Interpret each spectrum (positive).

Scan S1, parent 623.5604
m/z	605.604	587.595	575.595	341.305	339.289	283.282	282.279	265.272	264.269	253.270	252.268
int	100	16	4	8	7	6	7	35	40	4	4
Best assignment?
Best ion formula, uncertain: C39H75O5+. Much of the strong signal is not assigned to this ion. tR 8.4 min.

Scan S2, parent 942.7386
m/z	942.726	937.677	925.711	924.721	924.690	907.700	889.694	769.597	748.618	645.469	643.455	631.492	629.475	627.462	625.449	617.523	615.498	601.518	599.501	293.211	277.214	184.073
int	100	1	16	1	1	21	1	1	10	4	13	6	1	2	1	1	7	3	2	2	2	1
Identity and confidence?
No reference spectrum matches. Formula: undetermined. Losses from the precursor: NH3 to 925.711, H2O + NH3 to 907.700. tR 7.5 min.

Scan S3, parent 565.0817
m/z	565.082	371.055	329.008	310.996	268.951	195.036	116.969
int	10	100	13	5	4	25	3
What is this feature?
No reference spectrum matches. Ranked ion formulas (unconfirmed): C16H27N2O16P2+ 0.11. tR 7.5 min.

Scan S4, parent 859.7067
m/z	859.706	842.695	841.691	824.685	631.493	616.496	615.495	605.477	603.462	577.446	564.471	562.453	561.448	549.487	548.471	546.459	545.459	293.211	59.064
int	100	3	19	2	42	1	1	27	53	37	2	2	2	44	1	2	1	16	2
annotation	C53H95O8+ precursor	-	C53H93O7+ (H2O lost)	-	C39H67O6+	-	-	C37H65O6+	C37H63O6+	C35H61O6+	-	-	-	C35H65O4+	-	-	-	C18H29O3+	-
What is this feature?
Best ion formula, uncertain: C53H95O8+. Another ion of the same compound would help confirm this. tR 8.5 min.

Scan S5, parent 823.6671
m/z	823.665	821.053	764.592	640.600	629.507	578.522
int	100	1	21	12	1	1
annotation	C46H93N2NaO6P+ precursor	-	C43H84NNaO6P+ (C3H9N lost)	-	-	-
Which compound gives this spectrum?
The ion is C46H93N2NaO6P+. Likely class: Sphingolipids. tR 7.8 min.

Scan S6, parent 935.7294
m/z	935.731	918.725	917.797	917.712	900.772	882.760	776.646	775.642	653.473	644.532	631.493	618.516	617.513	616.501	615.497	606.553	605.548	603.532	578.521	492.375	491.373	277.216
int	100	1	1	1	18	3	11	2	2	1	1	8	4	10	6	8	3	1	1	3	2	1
annotation	C57H100NaO8+ precursor	-	-	-	-	-	-	-	C39H66NaO6+	-	-	-	-	-	-	-	-	-	-	-	-	C18H29O2+
What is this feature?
The ion is C57H100NaO8+. Likely class: Glycerolipids. Another ion of the same compound would help confirm this. tR 9.0 min.

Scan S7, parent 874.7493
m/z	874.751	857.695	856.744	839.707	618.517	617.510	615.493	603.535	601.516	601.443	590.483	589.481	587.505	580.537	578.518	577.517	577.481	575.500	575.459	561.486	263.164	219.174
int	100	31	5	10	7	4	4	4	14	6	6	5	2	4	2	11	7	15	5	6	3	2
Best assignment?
Best ion formula, uncertain: C54H100NO7+. tR 8.9 min.

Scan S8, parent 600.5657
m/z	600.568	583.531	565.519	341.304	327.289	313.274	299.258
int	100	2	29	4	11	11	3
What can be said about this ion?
Best ion formula, uncertain: C38H75NNaO2+. Another ion of the same compound would help confirm this. tR 8.0 min.

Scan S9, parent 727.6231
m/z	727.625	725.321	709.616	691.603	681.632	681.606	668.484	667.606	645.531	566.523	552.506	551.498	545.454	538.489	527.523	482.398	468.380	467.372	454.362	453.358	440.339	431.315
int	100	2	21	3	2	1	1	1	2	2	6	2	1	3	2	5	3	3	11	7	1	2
annotation	C47H83O5+ precursor	-	C47H81O4+ (H2O lost)	C47H79O3+ (2 H2O lost)	-	-	-	C45H79O3+ (C2H4O2 lost)	-	-	-	-	C35H61O4+	-	-	-	-	C28H51O5+	-	C27H49O5+	-	C27H43O4+
Identity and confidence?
C47H83O5+; most likely C47H82O5 as [M+H]+. No structure assigned. tR 8.1 min.

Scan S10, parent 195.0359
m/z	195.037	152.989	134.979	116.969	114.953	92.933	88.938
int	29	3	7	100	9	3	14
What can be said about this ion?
Reads as inorganic or metal-containing ion. tR 7.5 min.

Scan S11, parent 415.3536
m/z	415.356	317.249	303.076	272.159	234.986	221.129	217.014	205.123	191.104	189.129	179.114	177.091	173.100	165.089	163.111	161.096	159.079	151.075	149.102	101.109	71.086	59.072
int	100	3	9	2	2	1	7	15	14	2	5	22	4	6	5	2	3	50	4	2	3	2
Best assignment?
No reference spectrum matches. Ranked ion formulas (unconfirmed): C23H47N2O4+ 0.17. Low-mass fragments fit 71.086 C5H11+. tR 7.4 min.

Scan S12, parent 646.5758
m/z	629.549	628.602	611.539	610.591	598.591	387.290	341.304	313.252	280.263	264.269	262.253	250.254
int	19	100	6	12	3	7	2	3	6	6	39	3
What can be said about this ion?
The ion is C41H76NO4+. tR 8.0 min.

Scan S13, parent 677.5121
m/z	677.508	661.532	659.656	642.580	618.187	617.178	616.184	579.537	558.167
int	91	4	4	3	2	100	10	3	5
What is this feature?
The ion is C39H74KO6+. Another ion of the same compound would help confirm this. Much of the strong signal is not assigned to this ion. tR 8.6 min.

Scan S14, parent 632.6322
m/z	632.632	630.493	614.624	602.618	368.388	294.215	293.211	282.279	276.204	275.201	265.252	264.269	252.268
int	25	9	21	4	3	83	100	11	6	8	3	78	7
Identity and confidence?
The ion is C42H82NO2+. Another ion of the same compound would help confirm this. tR 8.9 min.

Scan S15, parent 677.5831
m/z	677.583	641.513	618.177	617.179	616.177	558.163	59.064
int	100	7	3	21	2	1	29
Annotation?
Best ion formula, uncertain: C41H77N2O5+. Another ion of the same compound would help confirm this. tR 7.6 min.

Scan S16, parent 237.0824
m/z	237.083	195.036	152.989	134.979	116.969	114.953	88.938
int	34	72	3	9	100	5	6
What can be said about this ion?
Reads as calcium adduct ion (CaC8H21O3S+). tR 7.7 min.

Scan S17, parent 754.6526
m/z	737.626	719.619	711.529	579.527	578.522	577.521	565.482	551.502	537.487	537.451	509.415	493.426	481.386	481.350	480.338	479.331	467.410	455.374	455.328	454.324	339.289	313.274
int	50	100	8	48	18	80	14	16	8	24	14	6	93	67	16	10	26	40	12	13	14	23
annotation	C45H85O7+ (NH3 lost)	C45H83O6+ (H2O + NH3 lost)	-	-	-	C37H69O4+	C35H65O5+	C35H67O4+	C34H65O4+	C33H61O5+	-	C31H57O4+	C29H53O5+	-	-	-	C29H55O4+	C27H51O5+	-	-	C21H39O3+	C19H37O3+
What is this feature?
Best ion formula, uncertain: C45H88NO7+. tR 8.0 min.

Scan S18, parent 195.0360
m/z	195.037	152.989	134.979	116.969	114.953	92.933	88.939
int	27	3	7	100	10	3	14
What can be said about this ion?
Reads as inorganic or metal-containing ion. tR 8.3 min.

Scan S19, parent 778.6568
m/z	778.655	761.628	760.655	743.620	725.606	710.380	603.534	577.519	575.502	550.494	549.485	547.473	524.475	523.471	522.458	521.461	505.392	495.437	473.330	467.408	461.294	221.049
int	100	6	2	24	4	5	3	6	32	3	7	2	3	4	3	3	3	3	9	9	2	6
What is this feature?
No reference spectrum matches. Formula: undetermined. Losses from the precursor: NH3 to 761.628, H2O + NH3 to 743.620. tR 8.9 min.

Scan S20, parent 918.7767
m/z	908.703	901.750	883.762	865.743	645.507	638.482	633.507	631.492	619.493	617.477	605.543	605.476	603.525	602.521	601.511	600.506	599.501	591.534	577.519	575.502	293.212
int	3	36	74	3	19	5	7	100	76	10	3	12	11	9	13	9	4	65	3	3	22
annotation	-	C56H101O8+ (NH3 lost)	C56H101NO6+•	-	C40H69O6+	-	C39H69O6+	C39H67O6+	C38H67O6+	C38H65O6+	-	C37H65O6+	C38H69NO4+•	-	-	-	C39H67O4+	C38H71O4+	-	-	C18H29O3+
Best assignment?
Best ion formula, uncertain: C56H104NO8+. tR 9.1 min.

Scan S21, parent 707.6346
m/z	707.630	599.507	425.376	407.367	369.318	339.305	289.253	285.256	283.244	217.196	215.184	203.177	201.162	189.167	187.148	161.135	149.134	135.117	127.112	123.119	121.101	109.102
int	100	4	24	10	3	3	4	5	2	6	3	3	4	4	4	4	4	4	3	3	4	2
annotation	C48H83O3+ precursor	-	C30H49O+	C30H47+	-	C25H39+	C20H33O+	-	-	C16H25+	-	-	-	-	C14H19+	-	C11H17+	C10H15+	C8H15O+	-	C9H13+	C8H13+
Best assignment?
Best ion formula, uncertain: C48H83O3+. tR 9.1 min.

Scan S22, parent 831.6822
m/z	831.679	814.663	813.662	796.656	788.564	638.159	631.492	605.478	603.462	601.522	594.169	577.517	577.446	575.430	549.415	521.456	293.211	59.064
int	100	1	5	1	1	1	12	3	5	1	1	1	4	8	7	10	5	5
annotation	C50H91N2O7+ precursor	-	-	-	-	-	C39H67O6+	C37H65O6+	C37H63O6+	C39H69O4+	-	-	C35H61O6+	C35H59O6+	C33H57O6+	-	C18H29O3+	-
Best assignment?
Best ion formula, uncertain: C50H91N2O7+. Another ion of the same compound would help confirm this. tR 8.2 min.

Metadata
Sample origin: Homo sapiens
Sample metadata: material: white subcutaneous adipose tissue; method: QTOF positive mode
Dataset: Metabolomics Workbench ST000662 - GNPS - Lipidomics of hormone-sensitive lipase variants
